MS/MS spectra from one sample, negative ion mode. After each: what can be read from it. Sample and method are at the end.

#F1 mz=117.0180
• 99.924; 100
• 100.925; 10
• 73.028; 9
Likely inorganic or metal-containing ion. Estimated probability 0.80. The spectrum may be mixed. Observed at 1535 s. CE 21.5.

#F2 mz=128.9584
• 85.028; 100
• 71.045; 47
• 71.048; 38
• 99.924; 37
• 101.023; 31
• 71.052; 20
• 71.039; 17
Likely inorganic or metal-containing ion. A better scan would help confirm this. Estimated probability 0.78. The spectrum may be mixed. Observed at 1535 s. CE 21.5.

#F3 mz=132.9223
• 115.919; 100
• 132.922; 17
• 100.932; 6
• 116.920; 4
Likely inorganic or metal-containing ion. A better scan would help confirm this. Estimated probability 0.77. Observed at 1535 s. CE 21.5.

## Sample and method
Organism or sample type: Solanum lycopersicum
Mass spectrometer: Thermo Q Exactive Plus Orbitrap
Study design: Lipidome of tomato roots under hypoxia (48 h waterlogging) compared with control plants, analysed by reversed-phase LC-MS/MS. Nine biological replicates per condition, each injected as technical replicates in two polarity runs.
Run details: extract: isopropanol/chloroform/methanol lipid extraction; method: C30 reversed phase, negative mode; strain: Moneymaker; material: roots; treatment: control (no waterlogging)
Data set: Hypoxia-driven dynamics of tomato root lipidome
